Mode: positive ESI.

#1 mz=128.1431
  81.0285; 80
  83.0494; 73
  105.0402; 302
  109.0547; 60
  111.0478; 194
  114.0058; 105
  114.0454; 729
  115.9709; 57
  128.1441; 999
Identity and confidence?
Best ion formula, uncertain: C8H18N+. RT 0.6 min.

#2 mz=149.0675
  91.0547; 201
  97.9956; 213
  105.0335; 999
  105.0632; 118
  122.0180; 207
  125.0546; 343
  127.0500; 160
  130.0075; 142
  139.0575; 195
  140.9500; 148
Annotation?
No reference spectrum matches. Formula: undetermined. RT 2.1 min.

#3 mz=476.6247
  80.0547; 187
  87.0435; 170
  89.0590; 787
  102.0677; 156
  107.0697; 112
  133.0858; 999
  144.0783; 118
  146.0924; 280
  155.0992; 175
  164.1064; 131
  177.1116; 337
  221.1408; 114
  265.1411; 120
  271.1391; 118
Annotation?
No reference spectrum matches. Formula: undetermined. Low-mass fragments fit 107.0697 C4H11O3+, 89.0590 C4H9O2+, 87.0435 C4H7O2+. RT 3.6 min.

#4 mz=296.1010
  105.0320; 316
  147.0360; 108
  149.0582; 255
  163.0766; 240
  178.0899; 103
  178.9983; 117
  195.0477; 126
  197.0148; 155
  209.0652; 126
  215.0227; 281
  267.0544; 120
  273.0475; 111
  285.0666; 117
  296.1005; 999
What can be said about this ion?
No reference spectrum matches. Formula: undetermined. RT 3.9 min.

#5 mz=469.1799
  105.0326; 138 (C7H5O+)
  221.1115; 76
  233.0822; 318
  261.0842; 189
  261.1104; 999
  262.1119; 136
  297.0969; 73 (C14H17O7+)
  361.8886; 85
  389.1169; 69
  432.4878; 91
  433.2066; 80
  466.1982; 82
  467.2483; 154
  469.1865; 294 (precursor)
What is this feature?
Best ion formula, uncertain: C24H30NaO8+. This scan alone may not settle the call. RT 4.4 min.

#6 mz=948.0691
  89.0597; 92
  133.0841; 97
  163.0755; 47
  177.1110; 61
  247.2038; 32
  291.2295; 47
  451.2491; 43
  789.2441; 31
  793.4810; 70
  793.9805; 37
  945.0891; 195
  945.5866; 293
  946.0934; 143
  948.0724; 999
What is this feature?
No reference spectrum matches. Formula: undetermined. Low-mass fragments fit 89.0597 C4H9O2+. RT 6.0 min.

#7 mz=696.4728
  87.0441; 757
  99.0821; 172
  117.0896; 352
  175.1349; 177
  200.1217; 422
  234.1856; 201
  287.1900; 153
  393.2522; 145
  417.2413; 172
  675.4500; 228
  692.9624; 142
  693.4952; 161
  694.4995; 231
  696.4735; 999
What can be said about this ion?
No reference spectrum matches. Formula: undetermined. Low-mass fragments fit 87.0441 C4H7O2+. RT 8.5 min.

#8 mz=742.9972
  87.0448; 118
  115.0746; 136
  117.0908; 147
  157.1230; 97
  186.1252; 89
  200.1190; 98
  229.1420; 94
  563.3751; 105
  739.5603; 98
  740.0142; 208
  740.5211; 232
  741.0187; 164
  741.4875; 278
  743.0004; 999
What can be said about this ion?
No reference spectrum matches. Formula: undetermined. Low-mass fragments fit 157.1230 C9H17O2+, 87.0448 C4H7O2+. RT 8.5 min.

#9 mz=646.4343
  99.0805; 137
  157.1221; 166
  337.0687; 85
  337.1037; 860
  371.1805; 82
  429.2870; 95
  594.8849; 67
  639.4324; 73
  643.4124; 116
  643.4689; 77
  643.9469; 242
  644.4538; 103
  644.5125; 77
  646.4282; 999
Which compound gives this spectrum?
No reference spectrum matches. Formula: undetermined. Low-mass fragments fit 99.0805 C6H11O+. RT 8.6 min.

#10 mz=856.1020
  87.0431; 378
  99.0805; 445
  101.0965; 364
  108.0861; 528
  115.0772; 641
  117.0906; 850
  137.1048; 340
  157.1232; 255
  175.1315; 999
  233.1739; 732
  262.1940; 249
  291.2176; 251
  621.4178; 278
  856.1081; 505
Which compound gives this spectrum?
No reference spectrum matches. Formula: undetermined. Low-mass fragments fit 101.0965 C6H13O+, 99.0805 C6H11O+, 87.0431 C4H7O2+. RT 9.2 min.

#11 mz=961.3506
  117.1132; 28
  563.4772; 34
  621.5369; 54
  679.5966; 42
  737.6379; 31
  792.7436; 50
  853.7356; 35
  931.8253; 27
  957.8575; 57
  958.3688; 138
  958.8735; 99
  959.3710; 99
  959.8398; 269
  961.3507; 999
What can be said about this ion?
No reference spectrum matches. Formula: undetermined. Low-mass fragments fit 117.1132 C4H13N4+. RT 9.7 min.

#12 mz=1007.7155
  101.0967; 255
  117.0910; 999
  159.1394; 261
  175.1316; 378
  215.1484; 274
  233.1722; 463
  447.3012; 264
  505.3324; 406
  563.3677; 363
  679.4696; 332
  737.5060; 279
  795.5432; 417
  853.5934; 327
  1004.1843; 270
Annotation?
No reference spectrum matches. Formula: undetermined. Low-mass fragments fit 117.0910 C6H13O2+, 101.0967 C6H13O+. RT 10.4 min.

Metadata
Source: Homo sapiens
Mass spectrometer: maXis
Study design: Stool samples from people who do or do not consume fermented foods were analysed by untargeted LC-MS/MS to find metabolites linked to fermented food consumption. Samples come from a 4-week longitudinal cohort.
Sample metadata: material: feces
Title: Danone fermentation study
Tags: fecal, fermentation, fermented foods
